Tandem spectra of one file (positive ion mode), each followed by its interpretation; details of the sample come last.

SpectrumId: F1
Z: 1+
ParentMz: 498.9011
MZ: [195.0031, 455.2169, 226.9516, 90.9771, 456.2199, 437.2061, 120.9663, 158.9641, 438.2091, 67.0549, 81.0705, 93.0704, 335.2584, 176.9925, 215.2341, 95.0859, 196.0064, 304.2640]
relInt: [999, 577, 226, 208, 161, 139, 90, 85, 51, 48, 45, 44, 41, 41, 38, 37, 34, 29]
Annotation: Reads as salt cluster ion (C7H3O10F6Na6+). A better scan would help confirm this. (p = 0.94) The spectrum may be mixed. Eluted at 507 s. Collision energy 40.

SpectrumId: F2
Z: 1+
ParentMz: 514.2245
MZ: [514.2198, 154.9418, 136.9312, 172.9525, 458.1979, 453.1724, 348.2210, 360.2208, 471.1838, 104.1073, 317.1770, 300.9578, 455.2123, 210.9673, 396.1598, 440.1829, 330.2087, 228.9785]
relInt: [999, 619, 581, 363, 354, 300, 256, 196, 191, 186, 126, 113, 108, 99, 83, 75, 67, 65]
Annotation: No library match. No confident formula. Small ions: 104.1073 C5H14NO+. Eluted at 507 s. Collision energy 40.

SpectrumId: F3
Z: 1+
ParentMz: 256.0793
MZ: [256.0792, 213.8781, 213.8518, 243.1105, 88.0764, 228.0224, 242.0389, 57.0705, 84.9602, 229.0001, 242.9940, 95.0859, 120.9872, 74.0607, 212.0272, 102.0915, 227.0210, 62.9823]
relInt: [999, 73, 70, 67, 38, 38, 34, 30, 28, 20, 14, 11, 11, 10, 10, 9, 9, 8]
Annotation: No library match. No confident formula. Small ions: 102.0915 C5H12NO+, 88.0764 C4H10NO+, 74.0607 C3H8NO+, 57.0705 C4H9+. Eluted at 506 s. Collision energy 40.

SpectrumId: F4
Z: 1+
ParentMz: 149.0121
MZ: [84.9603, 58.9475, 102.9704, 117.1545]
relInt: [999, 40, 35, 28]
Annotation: Likely inorganic or metal-containing ion. (p = 0.65). Eluted at 507 s. Collision energy 40.

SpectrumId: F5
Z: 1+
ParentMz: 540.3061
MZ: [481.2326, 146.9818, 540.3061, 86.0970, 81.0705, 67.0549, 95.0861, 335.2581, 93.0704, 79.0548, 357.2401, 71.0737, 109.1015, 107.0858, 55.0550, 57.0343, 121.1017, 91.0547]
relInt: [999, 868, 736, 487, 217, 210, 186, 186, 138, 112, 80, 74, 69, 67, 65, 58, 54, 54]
label: ["C23H39NaO7P+ (loss of C3H9N)", "C2H5NaO4P+", "precursor", "C5H12N+", "C6H9+", "C5H7+", "C7H11+", null, "C7H9+", "C6H7+", null, null, "C8H13+", "C8H11+", "C4H7+", "C3H5O+", "C9H13+", "C7H7+"]
Annotation: Tentatively the lipid LPC 18:3 (C26H48NO7P, [M+Na]+). (p = 0.63). Eluted at 506 s. Collision energy 40.

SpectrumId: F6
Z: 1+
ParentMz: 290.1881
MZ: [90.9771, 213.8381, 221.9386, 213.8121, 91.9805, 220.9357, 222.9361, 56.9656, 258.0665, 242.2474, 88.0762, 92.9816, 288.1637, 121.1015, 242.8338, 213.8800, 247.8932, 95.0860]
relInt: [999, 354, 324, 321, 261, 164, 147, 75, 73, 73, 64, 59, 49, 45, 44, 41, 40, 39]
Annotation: Ion formula C16H29KNO+; adduct and structure open. Another ion of the same compound would help confirm this. Much of the strong signal is not assigned to this ion. Eluted at 507 s. Collision energy 40.

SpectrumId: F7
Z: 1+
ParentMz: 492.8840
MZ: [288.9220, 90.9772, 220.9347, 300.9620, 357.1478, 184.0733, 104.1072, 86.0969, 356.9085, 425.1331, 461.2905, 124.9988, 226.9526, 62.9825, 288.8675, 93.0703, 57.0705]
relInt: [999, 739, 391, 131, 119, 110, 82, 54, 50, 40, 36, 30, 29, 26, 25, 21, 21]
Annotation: Likely inorganic or metal-containing ion. (p = 0.80) The spectrum may be mixed. Eluted at 506 s. Collision energy 40.

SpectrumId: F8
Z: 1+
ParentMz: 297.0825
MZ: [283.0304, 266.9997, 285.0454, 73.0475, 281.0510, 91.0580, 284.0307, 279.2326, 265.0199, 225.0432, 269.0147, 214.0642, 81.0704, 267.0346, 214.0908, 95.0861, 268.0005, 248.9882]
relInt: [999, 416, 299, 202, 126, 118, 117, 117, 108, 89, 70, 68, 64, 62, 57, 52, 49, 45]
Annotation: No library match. No confident formula. Small ions: 95.0861 C7H11+, 81.0704 C6H9+. The spectrum may be mixed. Eluted at 507 s. Collision energy 40.

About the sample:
Sample origin: Triticum aestivum
MS platform: Thermo Q Exactive HF-X Orbitrap
Extract: 80% methanol
Method: positive polarity, C18
Strain: Zhoumai 22
Material: grain
Sample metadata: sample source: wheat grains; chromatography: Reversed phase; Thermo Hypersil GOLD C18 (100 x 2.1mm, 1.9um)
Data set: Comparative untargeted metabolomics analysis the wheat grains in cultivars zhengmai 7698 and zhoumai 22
